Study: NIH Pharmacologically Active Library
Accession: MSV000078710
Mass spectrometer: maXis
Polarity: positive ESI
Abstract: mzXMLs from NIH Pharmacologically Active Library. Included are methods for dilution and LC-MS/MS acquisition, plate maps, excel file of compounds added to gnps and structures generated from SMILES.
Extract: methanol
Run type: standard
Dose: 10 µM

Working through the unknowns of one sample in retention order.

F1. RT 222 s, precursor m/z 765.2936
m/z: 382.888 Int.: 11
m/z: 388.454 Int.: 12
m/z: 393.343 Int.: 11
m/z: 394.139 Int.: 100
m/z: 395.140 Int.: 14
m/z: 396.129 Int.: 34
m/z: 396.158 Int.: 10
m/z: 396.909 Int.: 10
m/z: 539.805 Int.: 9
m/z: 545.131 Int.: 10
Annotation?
Likely Trazodone, O=c1n(CCCN2CCN(c3cccc(Cl)c3)CC2)nc2ccccn12 or a close isomer (C19H22ClN5O, [2M+Na]+). Another ion of the same compound would help confirm this.

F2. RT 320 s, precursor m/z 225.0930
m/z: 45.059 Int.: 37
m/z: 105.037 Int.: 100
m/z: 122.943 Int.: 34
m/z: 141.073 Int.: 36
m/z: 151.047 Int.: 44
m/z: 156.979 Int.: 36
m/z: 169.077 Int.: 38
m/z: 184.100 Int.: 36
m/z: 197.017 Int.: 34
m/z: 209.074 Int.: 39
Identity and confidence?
Tentative composition C15H13O2+. A better scan would help confirm this. Much of the strong signal is not assigned to this ion.

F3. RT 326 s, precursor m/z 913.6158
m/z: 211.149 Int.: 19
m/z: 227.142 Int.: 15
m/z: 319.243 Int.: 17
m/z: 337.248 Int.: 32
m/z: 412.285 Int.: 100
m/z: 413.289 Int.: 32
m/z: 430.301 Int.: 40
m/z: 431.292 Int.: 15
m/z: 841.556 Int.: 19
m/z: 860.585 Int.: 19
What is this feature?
Tentative composition C52H85N2O11+.
Peak assignments: 211.149 C16H19+ | 227.142 C16H19O+ | 319.243 C24H31+ | 841.556 C48H77N2O10+ | 860.585 C49H82NO11+
Chance of each structure for C52H84N2O11 [M+H]+: CC(CCC(=O)NCC(=O)OC1CCC2(C)C(C1)CC(O)C1C2CC(O)C2(C)C(C(C)CCC(=O)NCC(=O)O)CCC12)C1CCC2C3C(O)CC4CC(O)CCC4(C)C3CC(O)C12C 0.38 | CC(CCC(=O)NCC(=O)OC1CC2C(C(O)CC3CC(O)CCC32C)C2CCC(C(C)CCC(=O)C(N)C(=O)O)C12C)C1CCC2C3C(O)CC4CC(O)CCC4(C)C3CC(O)C12C 0.13 | something else 0.49

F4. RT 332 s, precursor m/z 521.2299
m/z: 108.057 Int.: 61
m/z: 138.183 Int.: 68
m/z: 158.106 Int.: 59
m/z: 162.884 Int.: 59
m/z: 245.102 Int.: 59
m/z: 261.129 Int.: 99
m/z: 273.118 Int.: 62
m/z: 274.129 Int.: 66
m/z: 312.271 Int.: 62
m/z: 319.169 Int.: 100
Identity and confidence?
Tentatively Beclomethasone dipropionate, CCC(=O)OCC(=O)C1(OC(=O)CC)C(C)CC2C3CCC4=CC(=O)C=CC4(C)C3(Cl)C(O)CC21C or a related isomer (C28H37ClO7, [M+H]+). Much of the strong signal is not assigned to this ion.

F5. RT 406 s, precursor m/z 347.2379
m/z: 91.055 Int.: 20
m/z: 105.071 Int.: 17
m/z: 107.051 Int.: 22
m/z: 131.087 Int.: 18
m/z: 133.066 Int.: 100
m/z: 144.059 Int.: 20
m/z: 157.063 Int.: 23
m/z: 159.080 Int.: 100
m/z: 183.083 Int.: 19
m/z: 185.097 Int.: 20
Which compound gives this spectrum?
[M+H-H2O]+ of C25H32O2; best candidate, uncertain: Quinestrol, C#CC1(O)CCC2C3CCc4cc(OC5CCCC5)ccc4C3CCC21C. Another ion of the same compound would help confirm this.
Peak assignments: 91.055 C7H7+ | 105.071 C8H9+ | 131.087 C10H11+ | 133.066 C9H9O+ | 157.063 C11H9O+ | 159.080 C11H11O+ | 185.097 C13H13O+

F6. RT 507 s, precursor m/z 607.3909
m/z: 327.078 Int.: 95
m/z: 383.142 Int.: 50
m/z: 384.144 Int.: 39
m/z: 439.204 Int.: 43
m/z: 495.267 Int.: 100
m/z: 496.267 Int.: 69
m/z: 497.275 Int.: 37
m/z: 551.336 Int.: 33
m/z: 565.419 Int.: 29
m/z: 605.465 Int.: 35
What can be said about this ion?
Tentative composition C38H56O4P+.
